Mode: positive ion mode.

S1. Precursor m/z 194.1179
**top, above 60% of base peak** 194.1177 [precursor]
**high, 25-60%** 113.9639 / 135.0441 [C8H7O2+ (C3H9N lost)] / 138.0664
**mid, 5-25%** 57.0705 [C4H9+ (C7H7NO2 lost)] / 58.0657 [C3H8N+ (C8H8O2 lost)] / 89.0598 / 109.9588 / 131.9745 / 149.0601 [C9H9O2+ (C2H7N lost)] / 170.9730 / 172.9778
**low, below 5%** 95.0855 [C7H11+ (C4H5NO2 lost)] / 110.0714 / 125.9646 / 130.0168 / 131.9516 / 133.0861 / 135.1170 [C10H15+ (CHNO2 lost)] / 136.0476 / 149.9616 / 177.0548
Call: Tentative composition C11H16NO2+. This scan alone may not settle the call. RT 4.2 min.
Structure candidates, most likely first: (4-carboxyphenyl)methyl-trimethylazanium, C[N+](C)(C)Cc1ccc(C(=O)O)cc1 as [M]+ (0.07); 1,3-Benzodioxolylbutanamine, CCC(N)Cc1ccc2c(c1)OCO2 as [M+H]+ (0.03); other (0.90)

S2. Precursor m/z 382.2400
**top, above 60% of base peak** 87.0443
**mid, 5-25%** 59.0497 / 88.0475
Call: Tentative formulas, best first: C24H32NO3+ (score 0.59, explains 83%); C21H36NO3S+ (score 0.28, explains 83%). If right, neutral C24H31NO3, [M+H]+. Under C24H32NO3+: main product ions: 87.0443 C4H7O2+, 59.0497 C3H7O+. RT 4.2 min.

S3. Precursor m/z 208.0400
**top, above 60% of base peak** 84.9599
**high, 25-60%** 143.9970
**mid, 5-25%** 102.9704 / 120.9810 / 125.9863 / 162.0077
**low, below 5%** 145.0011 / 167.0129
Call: Reads as inorganic or metal-containing ion. RT 4.2 min.

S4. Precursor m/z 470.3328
**top, above 60% of base peak** 87.0443 [C4H7O2+]
**high, 25-60%** 59.0497 [C3H7O+] / 117.0913 [C6H13O2+]
**mid, 5-25%** 175.1327 [C9H19O3+]
**low, below 5%** 57.0341 [C3H5O+] / 145.0856 / 203.1272 / 453.3453
Call: Tentative composition C22H48NO9+. RT 4.2 min.

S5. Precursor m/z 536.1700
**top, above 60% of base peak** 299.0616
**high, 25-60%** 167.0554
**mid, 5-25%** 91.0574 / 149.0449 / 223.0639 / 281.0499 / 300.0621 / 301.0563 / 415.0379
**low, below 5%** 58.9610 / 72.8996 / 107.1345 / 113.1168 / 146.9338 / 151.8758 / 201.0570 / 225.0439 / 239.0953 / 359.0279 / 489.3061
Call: Reads as siloxane background ion. RT 4.2 min.

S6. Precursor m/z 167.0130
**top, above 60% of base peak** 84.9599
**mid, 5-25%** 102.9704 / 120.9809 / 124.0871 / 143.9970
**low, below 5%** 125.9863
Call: Reads as inorganic or metal-containing ion. RT 4.2 min.

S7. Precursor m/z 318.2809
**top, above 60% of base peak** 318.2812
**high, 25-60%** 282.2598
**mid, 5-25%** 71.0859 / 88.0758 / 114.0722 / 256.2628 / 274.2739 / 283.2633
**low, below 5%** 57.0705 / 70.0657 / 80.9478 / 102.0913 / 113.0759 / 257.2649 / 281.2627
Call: Tentative composition C21H36NO+. The call may need more than this one scan. RT 4.2 min.

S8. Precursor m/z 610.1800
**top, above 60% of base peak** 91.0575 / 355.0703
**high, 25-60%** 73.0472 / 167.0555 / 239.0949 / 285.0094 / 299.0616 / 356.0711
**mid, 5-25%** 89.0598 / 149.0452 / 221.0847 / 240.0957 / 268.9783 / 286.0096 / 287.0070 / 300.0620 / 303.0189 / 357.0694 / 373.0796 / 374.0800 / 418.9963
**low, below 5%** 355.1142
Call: Reads as siloxane background ion. RT 4.2 min.

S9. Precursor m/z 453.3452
**top, above 60% of base peak** 59.0497 [C3H7O+] / 453.3446 [precursor]
**high, 25-60%** 87.0444 [C4H7O2+] / 100.1121 [C6H14N+] / 209.1638 [C12H21N2O+] / 210.1499 [C12H20NO2+]
**mid, 5-25%** 78.0043 / 82.0336 / 117.0915 [C6H13O2+] / 131.1427 [C8H19O+] / 214.7567 / 413.2702 / 435.3329 [C24H43N4O3+ (H2O lost)]
Call: Tentative composition C24H45N4O4+. This scan alone may not settle the call. RT 4.2 min.

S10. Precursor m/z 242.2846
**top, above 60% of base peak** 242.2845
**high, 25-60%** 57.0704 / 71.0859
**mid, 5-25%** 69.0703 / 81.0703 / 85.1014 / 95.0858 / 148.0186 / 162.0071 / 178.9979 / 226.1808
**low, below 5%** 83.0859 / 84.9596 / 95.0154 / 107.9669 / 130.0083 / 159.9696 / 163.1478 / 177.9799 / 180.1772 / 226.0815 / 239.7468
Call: Ion formula C16H36N+; adduct and structure open. RT 4.3 min.

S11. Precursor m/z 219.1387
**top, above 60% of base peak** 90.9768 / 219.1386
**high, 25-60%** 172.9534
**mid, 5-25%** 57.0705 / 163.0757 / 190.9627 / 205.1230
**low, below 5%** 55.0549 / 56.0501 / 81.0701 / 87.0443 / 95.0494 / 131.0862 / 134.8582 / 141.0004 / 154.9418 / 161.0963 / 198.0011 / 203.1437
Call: Tentative composition C14H19O2+. The call may need more than this one scan. RT 4.3 min.

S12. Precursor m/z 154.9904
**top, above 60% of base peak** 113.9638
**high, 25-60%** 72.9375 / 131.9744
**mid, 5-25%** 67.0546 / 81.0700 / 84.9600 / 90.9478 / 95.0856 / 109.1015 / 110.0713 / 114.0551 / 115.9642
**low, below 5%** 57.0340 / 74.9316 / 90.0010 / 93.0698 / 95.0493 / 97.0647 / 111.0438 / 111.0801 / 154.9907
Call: Reads as inorganic or metal-containing ion. RT 4.3 min.

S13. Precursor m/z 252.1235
**top, above 60% of base peak** 196.0607 [C9H10NO4+ (C4H8 lost)] / 224.0921 [C11H14NO4+ (C2H4 lost)] / 252.1231 [precursor]
**mid, 5-25%** 69.0340 [C4H5O+ (C9H13NO3 lost)] / 197.0640 / 197.1176 [C11H17O3+ (C2HNO lost)] / 225.0959
**low, below 5%** 57.0705 / 59.0497 / 80.9481 / 81.0700 / 83.0218 / 83.0858 / 107.0860 / 119.0857 / 121.1018 / 141.0546 / 174.1278 / 210.0761 / 235.1689
Call: [M+H]+ of C13H17NO4, probably CCOC(=O)c1cc(C(=O)OCC)c(C)nc1C. RT 4.3 min.
Structure candidates for C13H17NO4 [M+H]+, most likely first: CCOC(=O)c1cc(C(=O)OCC)c(C)nc1C (0.71); diethyl 2-ethylpyridine-3,5-dicarboxylate, CCOC(=O)c1cnc(CC)c(C(=O)OCC)c1 (0.08); other (0.21)

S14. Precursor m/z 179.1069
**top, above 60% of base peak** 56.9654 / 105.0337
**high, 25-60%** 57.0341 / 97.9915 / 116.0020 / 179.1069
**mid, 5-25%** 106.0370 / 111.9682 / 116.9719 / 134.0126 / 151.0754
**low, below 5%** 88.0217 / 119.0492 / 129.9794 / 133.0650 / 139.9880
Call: C11H15O2+; most likely C11H14O2 as [M+H]+. No structure assigned. RT 4.3 min.

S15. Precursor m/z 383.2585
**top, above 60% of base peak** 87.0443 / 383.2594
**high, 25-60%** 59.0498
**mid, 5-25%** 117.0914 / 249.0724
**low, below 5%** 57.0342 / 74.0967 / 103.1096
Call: Small ions: 87.0443 C4H7O2+, 74.0967 C4H12N+, 59.0498 C3H7O+, 57.0342 C3H5O+. RT 4.3 min.

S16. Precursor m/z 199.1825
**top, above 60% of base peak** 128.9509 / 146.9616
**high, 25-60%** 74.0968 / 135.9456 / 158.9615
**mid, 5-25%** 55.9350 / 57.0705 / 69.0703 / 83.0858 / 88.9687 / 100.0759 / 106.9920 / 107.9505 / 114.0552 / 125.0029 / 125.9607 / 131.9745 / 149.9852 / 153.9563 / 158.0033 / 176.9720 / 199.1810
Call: Tentative composition C11H23N2O+. This scan alone may not settle the call. Some main peaks are unassigned, so the spectrum may be mixed. RT 4.4 min.

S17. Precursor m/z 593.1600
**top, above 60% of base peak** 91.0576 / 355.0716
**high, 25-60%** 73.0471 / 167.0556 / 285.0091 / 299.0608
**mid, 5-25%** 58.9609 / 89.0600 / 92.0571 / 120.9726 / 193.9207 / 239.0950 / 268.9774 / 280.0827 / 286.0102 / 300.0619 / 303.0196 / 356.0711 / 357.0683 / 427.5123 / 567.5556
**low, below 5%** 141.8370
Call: Reads as siloxane background ion. RT 4.4 min.

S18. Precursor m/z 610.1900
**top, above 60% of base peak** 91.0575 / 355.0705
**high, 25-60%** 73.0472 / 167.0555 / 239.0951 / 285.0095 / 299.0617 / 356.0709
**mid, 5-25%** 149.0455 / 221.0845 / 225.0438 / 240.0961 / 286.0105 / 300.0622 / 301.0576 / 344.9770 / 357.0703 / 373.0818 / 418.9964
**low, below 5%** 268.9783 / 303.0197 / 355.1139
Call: Reads as siloxane background ion. RT 4.4 min.

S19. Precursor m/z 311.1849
**top, above 60% of base peak** 209.1176 [C12H17O3+ (C5H10O2 lost)] / 237.1123 [C13H17O4+ (C4H10O lost)]
**mid, 5-25%** 57.0705 [C4H9+] / 107.0607 / 124.0871 / 148.0873 / 153.0547 [C8H9O3+ (C9H18O2 lost)] / 189.1134 [C9H17O4+ (C8H10O lost)] / 192.9109 / 210.1210 / 220.9057 / 238.1158 / 248.8998 / 255.1224 [C13H19O5+ (C4H8 lost)] / 266.9107 / 311.1848 [precursor]
**low, below 5%** 81.0702 [C6H9+] / 84.9599 / 99.0437 / 191.1059 / 230.1400 / 293.1753 [C17H25O4+ (H2O lost)]
Call: Tentative composition C17H27O5+. RT 4.5 min.

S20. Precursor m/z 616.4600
**top, above 60% of base peak** 59.0497 [C3H7O+]
**high, 25-60%** 117.0909 [C6H13O2+]
**mid, 5-25%** 57.0341 [C3H5O+] / 175.1330 [C9H19O3+] / 233.1749 [C12H25O4+]
**low, below 5%** 58.9610 / 89.0598 / 115.0760 [C6H11O2+] / 118.0945 / 118.9964 / 130.1027 / 133.0856 / 145.1726 / 166.1206 / 191.8735 / 267.9250 / 413.4770
Call: [M+NH4]+ of C30H62O11, probably PPG (10), CC(O)COC(C)COC(C)COC(C)COC(C)COC(C)COC(C)COC(C)COC(C)COC(C)CO. Likely class: Organooxygen compounds. RT 4.5 min.
Structure candidates for C30H62O11 [M+NH4]+, most likely first: PPG (10), CC(O)COC(C)COC(C)COC(C)COC(C)COC(C)COC(C)COC(C)COC(C)COC(C)CO (0.81); CC(O)COC(C)COC(C)COC(C)COC(C)COCC(C)OCC(C)OCC(C)OCC(C)OCC(C)O (0.06); other (0.13)

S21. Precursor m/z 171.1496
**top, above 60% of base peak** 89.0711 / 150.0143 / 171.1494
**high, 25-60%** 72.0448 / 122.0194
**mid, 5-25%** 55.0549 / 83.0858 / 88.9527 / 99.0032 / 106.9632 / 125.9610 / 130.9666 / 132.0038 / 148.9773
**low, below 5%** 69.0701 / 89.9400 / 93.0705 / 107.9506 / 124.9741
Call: Ion formula C9H19N2O+; adduct and structure open. This scan alone may not settle the call. Some main peaks are unassigned, so the spectrum may be mixed. RT 4.5 min.

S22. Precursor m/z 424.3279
**top, above 60% of base peak** 57.0340 [C3H5O+]
**high, 25-60%** 59.0497 [C3H7O+] / 157.1225 [C9H17O2+]
**mid, 5-25%** 81.0702 [C6H9+] / 95.0161 / 99.0806 [C6H11O+] / 115.0755 [C6H11O2+] / 117.0912 [C6H13O2+] / 158.1261 / 171.1384 [C10H19O2+] / 407.3018 [C21H43O7+ (NH3 lost)]
**low, below 5%** 58.0374 / 69.0704 / 87.0441 / 90.9767 / 97.0648 / 101.0962 / 175.1328 / 215.1654 / 220.9338 / 408.3058
Call: [M+NH4]+ of C21H42O7; best candidate, uncertain: C=CCOCC(C)OCC(C)OCC(C)OCC(C)OCC(C)OCC(C)O. Likely class: Organooxygen compounds. RT 4.5 min.
Structure candidates for C21H42O7 [M+NH4]+, most likely first: C=CCOCC(C)OCC(C)OCC(C)OCC(C)OCC(C)OCC(C)O (0.60); C=CCOC(C)COC(C)COC(C)COC(C)COC(C)COC(C)CO (in silico) (0.03); other (0.37)

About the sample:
Instrument: Q Exactive
Sample: run type: blank; method: Q Exactive, Vanquish, DDA, positive mode
Study: cyclic peptide 94NPD2 - positive mode
MassIVE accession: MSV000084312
